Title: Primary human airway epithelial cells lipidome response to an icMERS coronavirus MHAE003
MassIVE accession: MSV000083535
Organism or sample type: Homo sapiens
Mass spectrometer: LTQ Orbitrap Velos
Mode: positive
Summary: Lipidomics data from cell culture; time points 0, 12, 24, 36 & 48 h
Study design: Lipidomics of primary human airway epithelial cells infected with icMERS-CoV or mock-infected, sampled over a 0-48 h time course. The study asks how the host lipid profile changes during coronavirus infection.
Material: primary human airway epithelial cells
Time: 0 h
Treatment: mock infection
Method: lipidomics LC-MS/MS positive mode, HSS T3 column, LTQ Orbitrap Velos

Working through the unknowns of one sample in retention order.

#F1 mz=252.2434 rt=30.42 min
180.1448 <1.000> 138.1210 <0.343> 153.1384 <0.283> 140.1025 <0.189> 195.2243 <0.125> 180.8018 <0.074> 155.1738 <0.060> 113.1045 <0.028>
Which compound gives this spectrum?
The ion is C15H30N3+. This scan alone may not settle the call. Much of the strong signal is not assigned to this ion.

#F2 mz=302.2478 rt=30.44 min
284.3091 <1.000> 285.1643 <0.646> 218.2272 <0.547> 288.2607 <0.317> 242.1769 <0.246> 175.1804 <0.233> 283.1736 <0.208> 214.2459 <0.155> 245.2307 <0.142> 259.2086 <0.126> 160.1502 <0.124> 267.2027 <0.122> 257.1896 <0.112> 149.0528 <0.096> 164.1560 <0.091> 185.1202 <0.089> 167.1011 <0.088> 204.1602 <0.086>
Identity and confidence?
Ion formula probably C20H32NO+. Much of the strong signal is not assigned to this ion.

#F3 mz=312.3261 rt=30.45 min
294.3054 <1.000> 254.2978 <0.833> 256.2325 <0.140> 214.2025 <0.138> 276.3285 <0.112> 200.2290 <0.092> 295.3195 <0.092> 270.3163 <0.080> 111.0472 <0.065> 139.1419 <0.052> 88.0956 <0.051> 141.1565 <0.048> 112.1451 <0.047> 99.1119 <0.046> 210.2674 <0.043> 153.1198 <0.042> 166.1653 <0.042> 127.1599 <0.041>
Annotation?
Ion formula probably C20H42NO+.
